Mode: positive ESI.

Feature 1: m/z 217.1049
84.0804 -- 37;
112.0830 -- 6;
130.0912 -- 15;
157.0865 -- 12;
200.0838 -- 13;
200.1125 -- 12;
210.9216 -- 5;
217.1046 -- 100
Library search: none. No formula scored well. Small ions: 84.0804 C5H10N+. It comes off at 10.2 min.

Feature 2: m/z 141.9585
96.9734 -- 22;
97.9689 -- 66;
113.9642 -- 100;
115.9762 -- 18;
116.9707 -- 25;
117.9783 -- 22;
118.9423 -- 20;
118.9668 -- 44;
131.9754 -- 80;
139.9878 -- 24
Reads as inorganic or metal-containing ion. Estimated probability 0.80. It comes off at 10.3 min.

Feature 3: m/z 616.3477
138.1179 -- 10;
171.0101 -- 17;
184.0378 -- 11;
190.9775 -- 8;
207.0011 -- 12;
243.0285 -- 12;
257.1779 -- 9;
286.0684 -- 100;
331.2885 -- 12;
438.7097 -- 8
Ion C27H55NO12P+, likely [M+H]+ of C27H54NO12P; structure open. A better scan would help confirm this. Estimated probability 0.72. It comes off at 11.5 min.
Assigned peaks: m/z 184.0378 C4H11NO5P+; m/z 207.0011 C5H5NO8+•; m/z 243.0285 C13H7O5+; m/z 286.0684 C8H17NO8P+; m/z 331.2885 C22H37NO+•

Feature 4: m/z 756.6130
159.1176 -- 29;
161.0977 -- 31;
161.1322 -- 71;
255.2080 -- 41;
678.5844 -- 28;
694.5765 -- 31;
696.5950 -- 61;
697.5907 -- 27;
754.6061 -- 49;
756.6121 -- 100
Ion formula probably C47H82NO6+. Estimated probability 0.88. It comes off at 11.8 min.
Assigned peaks: m/z 159.1176 C12H15+; m/z 161.1322 C12H17+; m/z 678.5844 C45H76NO3+ (C2H6O3 lost); m/z 694.5765 C45H76NO4+ (C2H6O2 lost); m/z 696.5950 C45H78NO4+ (C2H4O2 lost)

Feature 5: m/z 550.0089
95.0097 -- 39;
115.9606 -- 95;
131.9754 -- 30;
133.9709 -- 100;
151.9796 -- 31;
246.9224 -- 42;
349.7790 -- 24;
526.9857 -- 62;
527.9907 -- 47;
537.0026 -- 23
Reads as inorganic or metal-containing ion. Estimated probability 0.65. It comes off at 12.9 min.

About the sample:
Organism: Homo sapiens
Instrument: maXis
Method: maXis QTOF LC-MS
Study: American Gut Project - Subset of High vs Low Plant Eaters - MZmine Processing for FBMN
